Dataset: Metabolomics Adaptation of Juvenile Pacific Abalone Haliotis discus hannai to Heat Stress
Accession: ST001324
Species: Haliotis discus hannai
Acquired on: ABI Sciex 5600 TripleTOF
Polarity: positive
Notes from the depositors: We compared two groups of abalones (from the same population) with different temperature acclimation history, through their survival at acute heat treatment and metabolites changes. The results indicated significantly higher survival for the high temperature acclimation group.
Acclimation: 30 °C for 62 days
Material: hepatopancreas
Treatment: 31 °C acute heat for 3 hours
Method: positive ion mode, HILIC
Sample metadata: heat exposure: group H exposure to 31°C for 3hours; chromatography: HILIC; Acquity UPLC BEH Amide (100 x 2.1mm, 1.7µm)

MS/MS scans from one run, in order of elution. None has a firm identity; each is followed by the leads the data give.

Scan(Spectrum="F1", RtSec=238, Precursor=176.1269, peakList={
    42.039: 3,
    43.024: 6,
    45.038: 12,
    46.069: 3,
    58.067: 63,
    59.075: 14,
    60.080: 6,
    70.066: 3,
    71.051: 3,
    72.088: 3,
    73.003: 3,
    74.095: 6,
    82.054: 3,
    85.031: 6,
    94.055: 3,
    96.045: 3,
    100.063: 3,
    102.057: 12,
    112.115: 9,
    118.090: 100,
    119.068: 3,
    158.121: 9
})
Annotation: Likely formula C8H17NO3 ([M+H]+, ion C8H18NO3+). Some main peaks are unassigned, so the spectrum may be mixed.

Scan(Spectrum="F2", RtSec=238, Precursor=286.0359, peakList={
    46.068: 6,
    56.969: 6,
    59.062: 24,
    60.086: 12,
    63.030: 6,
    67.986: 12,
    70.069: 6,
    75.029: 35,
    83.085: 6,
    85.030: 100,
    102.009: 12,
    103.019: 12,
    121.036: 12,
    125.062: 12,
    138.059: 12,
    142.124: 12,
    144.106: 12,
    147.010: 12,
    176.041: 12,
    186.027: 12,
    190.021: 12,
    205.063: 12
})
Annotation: Fragments with one fitting formula: 85.030 C4H5O2+, 83.085 C6H11+, 59.062 C2H7N2+.

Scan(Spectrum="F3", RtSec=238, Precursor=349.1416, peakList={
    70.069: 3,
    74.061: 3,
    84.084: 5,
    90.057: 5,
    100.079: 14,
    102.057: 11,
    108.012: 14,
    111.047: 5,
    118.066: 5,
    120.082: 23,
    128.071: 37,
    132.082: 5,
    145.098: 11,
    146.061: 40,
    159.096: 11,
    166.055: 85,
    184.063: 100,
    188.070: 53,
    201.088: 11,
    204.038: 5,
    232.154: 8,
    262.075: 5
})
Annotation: Fragments with one fitting formula: 132.082 C9H10N+, 120.082 C8H10N+, 102.057 C4H8NO2+. Candidate ion formulas, none certain: C14H25N2O6S+ 0.15.

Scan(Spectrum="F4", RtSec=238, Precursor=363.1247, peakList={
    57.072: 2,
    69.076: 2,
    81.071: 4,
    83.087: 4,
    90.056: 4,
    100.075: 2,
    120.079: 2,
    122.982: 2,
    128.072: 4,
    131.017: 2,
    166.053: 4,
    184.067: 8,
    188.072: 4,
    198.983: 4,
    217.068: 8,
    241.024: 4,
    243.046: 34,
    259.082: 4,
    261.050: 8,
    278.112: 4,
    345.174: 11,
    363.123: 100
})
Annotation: Mass differences fit C6H10O4 to 217.068. Fragments with one fitting formula: 90.056 C3H8NO2+, 83.087 C6H11+, 81.071 C6H9+.

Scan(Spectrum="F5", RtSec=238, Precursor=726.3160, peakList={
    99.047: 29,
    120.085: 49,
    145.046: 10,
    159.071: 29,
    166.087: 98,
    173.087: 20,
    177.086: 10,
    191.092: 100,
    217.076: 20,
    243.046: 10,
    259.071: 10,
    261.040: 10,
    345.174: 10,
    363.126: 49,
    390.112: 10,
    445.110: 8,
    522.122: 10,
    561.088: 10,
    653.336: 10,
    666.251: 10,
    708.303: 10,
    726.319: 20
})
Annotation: Candidate ion formulas, none certain: C39H47F3N3O5S+ 0.16.

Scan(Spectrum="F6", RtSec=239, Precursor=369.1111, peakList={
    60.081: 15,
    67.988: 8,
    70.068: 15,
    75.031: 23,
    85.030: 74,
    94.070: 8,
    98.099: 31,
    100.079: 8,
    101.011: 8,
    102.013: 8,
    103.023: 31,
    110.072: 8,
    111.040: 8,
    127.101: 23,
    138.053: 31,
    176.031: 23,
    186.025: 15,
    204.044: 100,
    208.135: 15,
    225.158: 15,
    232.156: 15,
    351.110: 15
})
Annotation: Fragments with one fitting formula: 98.099 C6H12N+, 85.030 C4H5O2+, 60.081 C3H10N+.

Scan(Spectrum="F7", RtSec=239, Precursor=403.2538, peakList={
    59.062: (6, "C2H7N2+"),
    72.083: (6, "C4H10N+"),
    84.083: (11, "C5H10N+"),
    86.097: (100, "C5H12N+"),
    102.062: 3,
    118.090: 3,
    127.098: 3,
    129.103: (11, "C6H13N2O+"),
    129.874: 3,
    143.121: 14,
    144.105: (24, "C7H14NO2+"),
    146.088: 3,
    161.132: 33,
    171.114: (14, "C8H15N2O2+"),
    204.040: 6,
    215.143: (9, "C10H19N2O3+ loss of C8H16N2O3"),
    225.120: (9, "C6H17N4O5+ loss of C12H18O"),
    233.159: 9,
    274.210: 14,
    341.188: (6, "C15H25N4O5+ loss of C3H10O"),
    367.229: 9,
    385.251: (11, "C18H33N4O5+ loss of H2O")
})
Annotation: Tentative composition C18H35N4O6+. This spectrum alone may not be enough to confirm it. Confidence 0.70.

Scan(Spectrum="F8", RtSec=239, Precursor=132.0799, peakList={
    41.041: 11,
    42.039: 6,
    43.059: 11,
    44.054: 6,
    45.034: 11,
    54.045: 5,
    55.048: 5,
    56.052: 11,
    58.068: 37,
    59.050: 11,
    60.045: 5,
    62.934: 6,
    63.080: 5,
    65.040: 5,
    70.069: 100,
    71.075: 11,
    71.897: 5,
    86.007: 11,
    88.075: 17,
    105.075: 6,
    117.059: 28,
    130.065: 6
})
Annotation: Tentative composition C9H10N+. Some main peaks are unassigned, so the spectrum may be mixed.
